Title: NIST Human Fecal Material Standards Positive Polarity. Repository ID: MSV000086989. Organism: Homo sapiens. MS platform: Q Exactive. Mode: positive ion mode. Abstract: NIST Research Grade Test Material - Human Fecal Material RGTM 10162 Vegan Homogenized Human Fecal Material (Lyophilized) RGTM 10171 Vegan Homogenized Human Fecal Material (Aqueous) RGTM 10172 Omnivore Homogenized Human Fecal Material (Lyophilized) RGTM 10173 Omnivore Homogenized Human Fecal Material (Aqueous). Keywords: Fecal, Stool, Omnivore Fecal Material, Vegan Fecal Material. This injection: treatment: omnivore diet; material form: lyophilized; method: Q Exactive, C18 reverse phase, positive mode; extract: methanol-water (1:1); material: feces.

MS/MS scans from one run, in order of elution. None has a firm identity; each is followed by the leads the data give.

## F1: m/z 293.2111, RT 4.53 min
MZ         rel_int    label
67.0546    0.19       C5H7+
71.0859    0.17       C5H11+
79.0544    0.18       C6H7+
81.0701    0.33       C6H9+
90.9768    1.00
93.0700    0.27       C7H9+
95.0856    0.18       C7H11+
107.0858   0.23       C8H11+
119.0857   0.16       C9H11+
121.1014   0.21       C9H13+
158.9642   0.31
168.1021   0.27
275.2011   0.22       C18H27O2+ (H2O lost)
277.2170   0.22
Result: Ion formula C18H29O3+; adduct and structure open. This scan alone may not settle the call.

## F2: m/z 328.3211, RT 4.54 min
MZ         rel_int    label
62.9822    0.04
69.0703    0.03       C5H9+
81.0701    0.05       C6H9+
93.0700    0.03       C7H9+
95.0856    0.06       C7H11+
112.0759   0.06       C6H10NO+
121.1015   0.04       C9H13+
135.1172   0.04       C10H15+
188.1651   0.03       C10H22NO2+
212.2377   0.13       C14H30N+
243.0653   0.05
261.1438   0.04
277.2168   0.03
328.3213   1.00       precursor
Result: Likely formula C20H42NO2 ([M]+, ion C20H42NO2+).

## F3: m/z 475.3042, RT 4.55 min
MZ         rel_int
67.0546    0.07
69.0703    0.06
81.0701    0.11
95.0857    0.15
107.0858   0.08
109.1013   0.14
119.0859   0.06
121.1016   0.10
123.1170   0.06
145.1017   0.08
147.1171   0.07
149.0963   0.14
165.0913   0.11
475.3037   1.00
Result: Fragments with one fitting formula: 149.0963 C10H13O+, 147.1171 C11H15+, 145.1017 C11H13+, 123.1170 C9H15+, 121.1016 C9H13+, 119.0859 C9H11+, 109.1013 C8H13+, 107.0858 C8H11+, 95.0857 C7H11+, 81.0701 C6H9+, 69.0703 C5H9+, 67.0546 C5H7+. Candidate ion formulas, none certain: C26H44NaO6+ (100% of fragment height).

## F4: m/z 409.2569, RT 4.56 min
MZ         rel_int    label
81.0701    0.08       C6H9+
95.0856    0.05       C7H11+
109.1013   0.04       C8H13+
133.1016   0.06       C10H13+
135.0809   0.05       C9H11O+
135.1172   0.05       C10H15+
147.1172   0.05       C11H15+
175.1122   0.08       C12H15O+
335.2191   0.10       C18H32NaO4+ (C3H6O2 lost)
355.2635   0.08
356.2668   0.05
357.2786   0.09
373.2738   0.07
409.2564   1.00       precursor
Result: Ion formula probably C21H38NaO6+. Another ion of the same compound would help confirm this.

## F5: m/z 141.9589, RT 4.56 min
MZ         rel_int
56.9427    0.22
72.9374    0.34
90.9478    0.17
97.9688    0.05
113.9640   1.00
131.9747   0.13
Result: Reads as inorganic or metal-containing ion.

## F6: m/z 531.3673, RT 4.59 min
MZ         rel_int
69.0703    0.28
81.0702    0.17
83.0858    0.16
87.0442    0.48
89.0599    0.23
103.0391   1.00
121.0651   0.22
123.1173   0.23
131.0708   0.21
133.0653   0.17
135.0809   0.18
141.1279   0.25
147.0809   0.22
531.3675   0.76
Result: Fragments with one fitting formula: 141.1279 C9H17O+, 135.0809 C9H11O+, 131.0708 C6H11O3+, 123.1173 C9H15+, 121.0651 C8H9O+, 103.0391 C4H7O3+, 89.0599 C4H9O2+, 87.0442 C4H7O2+, 83.0858 C6H11+, 81.0702 C6H9+, 69.0703 C5H9+. Possible markers: 89.0599 (polyethylene glycol unit).

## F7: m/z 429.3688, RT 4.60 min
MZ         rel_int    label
84.0810    1.00       C5H10N+
85.0843    0.06
90.9767    0.07
130.0867   0.11       C6H12NO2+
147.1129   0.07       C6H15N2O2+
158.9641   0.05
226.9518   0.05
348.3264   0.08       C23H42NO+ (CH7NO3 lost)
411.3586   0.28       C24H47N2O3+ (H2O lost)
412.3618   0.09
429.3692   0.04       precursor
Result: [M+H]+ of C24H48N2O4; a weak lead is 6-amino-2-(12-hydroxyoctadecanoylamino)hexanoic acid, CCCCCCC(O)CCCCCCCCCCC(=O)NC(CCCCN)C(=O)O or something close to it.
Chance of each structure for C24H48N2O4 [M+H]+: 6-amino-2-(12-hydroxyoctadecanoylamino)hexanoic acid, CCCCCCC(O)CCCCCCCCCCC(=O)NC(CCCCN)C(=O)O 0.26 | CCCCCCC(O)CCCCCCCCCCC(=O)NCCCCC(N)C(=O)O (in silico) 0.03 | other 0.71

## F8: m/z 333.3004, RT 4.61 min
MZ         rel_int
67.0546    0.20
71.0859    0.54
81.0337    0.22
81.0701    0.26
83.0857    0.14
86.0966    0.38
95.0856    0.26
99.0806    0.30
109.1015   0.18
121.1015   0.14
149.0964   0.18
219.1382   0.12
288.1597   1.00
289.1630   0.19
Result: Fragments with one fitting formula: 121.1015 C9H13+, 109.1015 C8H13+, 99.0806 C6H11O+, 95.0856 C7H11+, 86.0966 C5H12N+, 83.0857 C6H11+, 81.0701 C6H9+, 81.0337 C5H5O+, 71.0859 C5H11+, 67.0546 C5H7+. Possible markers: 86.0966 (leucine or isoleucine immonium).

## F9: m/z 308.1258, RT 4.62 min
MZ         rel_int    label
69.0702    0.01       C5H9+
81.0701    0.01       C6H9+
83.0857    0.01       C6H11+
91.8867    0.01
93.0700    0.01       C7H9+
95.0856    0.01       C7H11+
107.0493   0.01       C7H7O+
109.1015   0.01       C8H13+
119.0859   0.01       C9H11+
121.1016   0.01       C9H13+
142.0865   0.01       C7H12NO2+
275.0922   0.01
291.1960   0.01
308.1260   1.00       precursor
Result: [M+Na]+ of C17H19NO3, probably Piperine, O=C(C=CC=Cc1ccc2c(c1)OCO2)N1CCCCC1. Another ion of the same compound would help confirm this.

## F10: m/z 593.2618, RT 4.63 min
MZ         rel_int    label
162.1125   0.05       C7H16NO3+
180.1022   1.00       C10H14NO2+
301.1196   0.05
301.1554   0.06       C17H21N2O3+
303.1705   0.40       C17H23N2O3+
308.1259   0.98       C17H19NNaO3+
309.1293   0.15
310.1417   0.51       C17H21NNaO3+
Result: Ion formula C34H38N2NaO6+; adduct and structure open. This scan alone may not settle the call.

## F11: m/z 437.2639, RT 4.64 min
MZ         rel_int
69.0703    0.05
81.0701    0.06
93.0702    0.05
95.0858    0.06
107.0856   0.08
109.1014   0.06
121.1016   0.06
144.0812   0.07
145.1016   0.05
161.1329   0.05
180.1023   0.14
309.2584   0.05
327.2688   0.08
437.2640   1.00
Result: Fragments with one fitting formula: 161.1329 C12H17+, 145.1016 C11H13+, 144.0812 C10H10N+, 121.1016 C9H13+, 109.1014 C8H13+, 107.0856 C8H11+, 95.0858 C7H11+, 93.0702 C7H9+, 81.0701 C6H9+, 69.0703 C5H9+.

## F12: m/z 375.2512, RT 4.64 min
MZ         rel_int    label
81.0701    0.14       C6H9+
95.0857    0.12       C7H11+
109.1016   0.10       C8H13+
135.1172   0.13       C10H15+
145.1015   0.20       C11H13+
146.1049   0.14
147.1171   0.12       C11H15+
149.1328   0.11       C11H17+
310.2616   0.23
315.2299   0.17       C19H32NaO2+ (C2H4O2 lost)
339.2691   0.11
356.2646   0.11
357.2810   0.20
375.2510   1.00       precursor
Result: Ion formula probably C21H36NaO4+. This scan alone may not settle the call.

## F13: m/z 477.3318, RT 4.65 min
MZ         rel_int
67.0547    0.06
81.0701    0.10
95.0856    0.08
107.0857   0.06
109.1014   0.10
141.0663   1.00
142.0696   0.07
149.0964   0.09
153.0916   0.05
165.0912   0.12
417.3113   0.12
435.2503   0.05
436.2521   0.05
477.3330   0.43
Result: Neutral losses: C2H4O2 to 417.3113. Fragments with one fitting formula: 153.0916 C9H13O2+, 149.0964 C10H13O+, 141.0663 C6H9N2O2+, 109.1014 C8H13+, 107.0857 C8H11+, 95.0856 C7H11+, 81.0701 C6H9+, 67.0547 C5H7+. Candidate ion formulas, none certain: C27H45N2O5+ (88% of fragment height).

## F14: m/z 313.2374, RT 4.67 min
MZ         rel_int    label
67.0546    0.21       C5H7+
71.0859    0.20       C5H11+
81.0701    0.34       C6H9+
93.0699    0.17       C7H9+
95.0856    0.42       C7H11+
99.0805    0.16       C6H11O+
107.0858   0.19       C8H11+
109.1014   0.36       C8H13+
121.1013   0.23       C9H13+
135.1173   0.16       C10H15+
149.1327   0.18       C11H17+
268.0970   1.00
277.2168   0.21       C18H29O2+ (2 H2O lost)
286.1078   0.24
Result: Likely formula C18H32O4 ([M+H]+, ion C18H33O4+).

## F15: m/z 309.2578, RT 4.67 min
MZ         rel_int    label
81.0701    0.05       C6H9+
107.0857   0.07       C8H11+
145.1015   0.48       C11H13+
146.1048   0.06
147.1172   0.08       C11H15+
149.1328   0.19       C11H17+
159.1170   0.06       C12H15+
161.1325   0.06       C12H17+
199.1487   0.07       C15H19+
201.1644   0.09       C15H21+
213.1642   0.07       C16H21+ (C7H12 lost)
215.1796   0.08       C16H23+ (C7H10 lost)
227.1796   0.07       C17H23+ (C6H10 lost)
309.2579   1.00       precursor
Result: Ion formula probably C23H33+. May be an in-source fragment.
